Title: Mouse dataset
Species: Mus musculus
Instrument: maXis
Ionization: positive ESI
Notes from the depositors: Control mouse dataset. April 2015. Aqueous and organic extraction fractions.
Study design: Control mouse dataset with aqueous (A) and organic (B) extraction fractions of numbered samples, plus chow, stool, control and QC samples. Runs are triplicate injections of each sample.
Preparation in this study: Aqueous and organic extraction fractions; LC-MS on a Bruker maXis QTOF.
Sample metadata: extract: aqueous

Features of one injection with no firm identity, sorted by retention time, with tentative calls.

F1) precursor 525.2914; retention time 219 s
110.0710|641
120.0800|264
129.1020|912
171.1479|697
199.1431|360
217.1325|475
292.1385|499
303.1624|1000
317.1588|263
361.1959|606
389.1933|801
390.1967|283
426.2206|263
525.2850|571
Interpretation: No annotation.

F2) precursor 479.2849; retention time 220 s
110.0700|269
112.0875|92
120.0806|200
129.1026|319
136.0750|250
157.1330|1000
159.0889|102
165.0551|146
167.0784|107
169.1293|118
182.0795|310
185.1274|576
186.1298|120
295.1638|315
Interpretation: No annotation.

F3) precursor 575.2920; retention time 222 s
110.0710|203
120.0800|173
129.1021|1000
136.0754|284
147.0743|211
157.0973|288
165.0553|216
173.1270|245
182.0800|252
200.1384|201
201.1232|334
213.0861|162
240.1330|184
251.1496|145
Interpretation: Not annotated.

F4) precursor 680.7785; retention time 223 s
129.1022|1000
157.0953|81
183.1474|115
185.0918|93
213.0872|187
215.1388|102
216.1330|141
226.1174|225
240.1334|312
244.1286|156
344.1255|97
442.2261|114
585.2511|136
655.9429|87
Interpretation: No confident match or formula.

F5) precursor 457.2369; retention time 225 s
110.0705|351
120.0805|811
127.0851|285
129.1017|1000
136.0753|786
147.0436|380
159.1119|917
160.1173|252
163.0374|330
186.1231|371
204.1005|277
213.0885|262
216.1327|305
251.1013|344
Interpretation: Fragments with one fitting formula: 110.0705 C5H8N3+.

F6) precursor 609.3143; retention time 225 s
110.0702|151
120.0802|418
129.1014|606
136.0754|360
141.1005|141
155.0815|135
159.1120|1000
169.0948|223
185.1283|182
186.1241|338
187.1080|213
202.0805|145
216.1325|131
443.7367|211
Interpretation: Unknown.

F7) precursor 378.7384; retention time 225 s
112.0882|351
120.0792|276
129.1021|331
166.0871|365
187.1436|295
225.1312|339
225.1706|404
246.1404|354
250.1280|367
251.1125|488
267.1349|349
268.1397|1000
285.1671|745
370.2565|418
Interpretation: Unassigned.

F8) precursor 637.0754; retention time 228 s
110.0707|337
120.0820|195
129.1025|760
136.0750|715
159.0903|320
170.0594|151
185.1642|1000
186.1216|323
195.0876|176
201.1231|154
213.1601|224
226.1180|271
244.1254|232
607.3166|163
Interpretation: Fragments with one fitting formula: 110.0707 C5H8N3+.

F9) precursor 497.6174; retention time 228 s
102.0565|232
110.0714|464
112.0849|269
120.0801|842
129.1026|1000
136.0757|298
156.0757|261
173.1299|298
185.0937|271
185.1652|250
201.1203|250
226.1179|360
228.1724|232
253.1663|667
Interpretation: Unknown.

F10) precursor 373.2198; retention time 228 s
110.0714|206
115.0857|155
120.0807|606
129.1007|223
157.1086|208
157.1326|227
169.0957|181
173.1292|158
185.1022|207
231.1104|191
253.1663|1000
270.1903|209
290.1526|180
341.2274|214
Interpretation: Fragments with one fitting formula: 115.0857 C5H11N2O+.

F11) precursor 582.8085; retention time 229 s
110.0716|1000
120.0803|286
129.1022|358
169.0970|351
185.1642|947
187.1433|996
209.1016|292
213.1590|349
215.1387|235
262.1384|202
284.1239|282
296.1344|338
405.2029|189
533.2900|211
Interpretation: Unassigned.

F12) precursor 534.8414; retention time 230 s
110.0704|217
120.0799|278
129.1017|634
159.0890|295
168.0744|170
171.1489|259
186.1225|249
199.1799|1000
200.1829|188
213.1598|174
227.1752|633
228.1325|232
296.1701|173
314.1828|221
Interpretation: Fragments with one fitting formula: 110.0704 C5H8N3+.

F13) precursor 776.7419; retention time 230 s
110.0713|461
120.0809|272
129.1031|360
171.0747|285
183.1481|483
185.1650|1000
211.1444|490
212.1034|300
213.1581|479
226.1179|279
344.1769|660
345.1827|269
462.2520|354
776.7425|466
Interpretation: No confident match or formula.

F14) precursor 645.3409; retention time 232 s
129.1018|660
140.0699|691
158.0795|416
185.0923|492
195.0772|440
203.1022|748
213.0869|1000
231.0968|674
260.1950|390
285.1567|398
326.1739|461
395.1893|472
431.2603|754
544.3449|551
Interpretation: No confident match or formula.

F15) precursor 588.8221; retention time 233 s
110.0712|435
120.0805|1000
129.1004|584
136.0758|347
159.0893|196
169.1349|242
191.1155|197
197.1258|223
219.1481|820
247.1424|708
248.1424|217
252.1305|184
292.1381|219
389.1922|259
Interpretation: Fragments with one fitting formula: 136.0758 C8H10NO+.

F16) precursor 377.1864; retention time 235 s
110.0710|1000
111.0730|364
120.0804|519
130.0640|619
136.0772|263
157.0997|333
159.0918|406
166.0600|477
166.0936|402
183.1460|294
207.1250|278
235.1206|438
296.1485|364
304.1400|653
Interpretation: Not annotated.

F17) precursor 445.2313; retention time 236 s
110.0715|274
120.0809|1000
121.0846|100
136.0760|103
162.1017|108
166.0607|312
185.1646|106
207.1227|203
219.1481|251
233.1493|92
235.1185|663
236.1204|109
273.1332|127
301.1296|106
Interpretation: Fragments with one fitting formula: 162.1017 C9H12N3+, 136.0760 C8H10NO+.

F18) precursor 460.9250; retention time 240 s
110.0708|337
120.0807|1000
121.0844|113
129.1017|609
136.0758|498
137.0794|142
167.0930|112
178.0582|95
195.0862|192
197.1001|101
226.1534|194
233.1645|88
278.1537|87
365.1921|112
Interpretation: Fragments with one fitting formula: 136.0758 C8H10NO+.

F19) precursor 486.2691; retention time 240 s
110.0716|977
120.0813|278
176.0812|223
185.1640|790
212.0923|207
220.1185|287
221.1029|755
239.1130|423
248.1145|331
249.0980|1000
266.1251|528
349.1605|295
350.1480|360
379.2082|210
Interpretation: No annotation.

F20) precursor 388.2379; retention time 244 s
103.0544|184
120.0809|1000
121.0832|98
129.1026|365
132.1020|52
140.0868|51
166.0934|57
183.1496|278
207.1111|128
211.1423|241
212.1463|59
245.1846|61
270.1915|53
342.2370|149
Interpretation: Fragments with one fitting formula: 103.0544 C8H7+.

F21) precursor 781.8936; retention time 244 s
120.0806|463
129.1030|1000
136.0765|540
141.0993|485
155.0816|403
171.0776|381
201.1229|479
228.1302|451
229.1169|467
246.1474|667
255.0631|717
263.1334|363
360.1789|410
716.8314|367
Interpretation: Fragments with one fitting formula: 136.0765 C8H10NO+.

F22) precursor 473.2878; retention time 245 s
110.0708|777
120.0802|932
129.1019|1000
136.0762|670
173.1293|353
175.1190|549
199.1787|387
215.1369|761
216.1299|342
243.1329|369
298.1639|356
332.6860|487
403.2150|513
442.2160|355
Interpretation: Fragments with one fitting formula: 136.0762 C8H10NO+.

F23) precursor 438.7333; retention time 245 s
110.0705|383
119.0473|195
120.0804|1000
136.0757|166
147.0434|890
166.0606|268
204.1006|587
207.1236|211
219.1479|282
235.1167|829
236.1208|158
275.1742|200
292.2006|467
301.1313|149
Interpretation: Fragments with one fitting formula: 110.0705 C5H8N3+.

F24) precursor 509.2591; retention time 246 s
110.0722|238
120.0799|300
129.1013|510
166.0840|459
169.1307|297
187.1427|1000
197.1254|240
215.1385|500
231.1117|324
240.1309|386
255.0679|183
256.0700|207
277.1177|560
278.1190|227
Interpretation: Ion formula probably C24H37N4O8+. Estimated probability 0.56.
Fragment ions: m/z 187.1427 C9H19N2O2+; m/z 197.1254 C5H17N4O4+; m/z 215.1385 C10H19N2O3+; m/z 231.1117 C13H15N2O2+; m/z 256.0700 C13H10N3O3+; m/z 277.1177 C14H17N2O4+

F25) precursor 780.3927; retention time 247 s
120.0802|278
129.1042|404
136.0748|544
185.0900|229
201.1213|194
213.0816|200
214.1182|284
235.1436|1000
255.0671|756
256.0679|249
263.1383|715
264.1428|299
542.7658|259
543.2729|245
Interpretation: Unassigned.

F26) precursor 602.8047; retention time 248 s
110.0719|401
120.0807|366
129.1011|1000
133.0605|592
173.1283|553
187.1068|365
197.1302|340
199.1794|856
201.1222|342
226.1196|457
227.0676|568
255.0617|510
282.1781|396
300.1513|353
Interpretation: Unknown.

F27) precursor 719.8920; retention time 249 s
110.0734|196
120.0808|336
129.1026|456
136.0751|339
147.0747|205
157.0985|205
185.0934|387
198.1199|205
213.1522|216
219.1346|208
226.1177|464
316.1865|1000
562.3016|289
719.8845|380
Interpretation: No confident match or formula.

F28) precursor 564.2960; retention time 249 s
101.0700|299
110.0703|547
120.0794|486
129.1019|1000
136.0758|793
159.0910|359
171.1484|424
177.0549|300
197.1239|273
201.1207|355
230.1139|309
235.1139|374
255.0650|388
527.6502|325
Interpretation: Fragments with one fitting formula: 159.0910 C10H11N2+, 136.0758 C8H10NO+, 101.0700 C4H9N2O+.

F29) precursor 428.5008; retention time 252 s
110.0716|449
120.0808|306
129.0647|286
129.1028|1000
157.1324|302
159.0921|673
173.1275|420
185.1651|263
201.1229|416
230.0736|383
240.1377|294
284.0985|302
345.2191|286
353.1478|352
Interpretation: Unassigned.
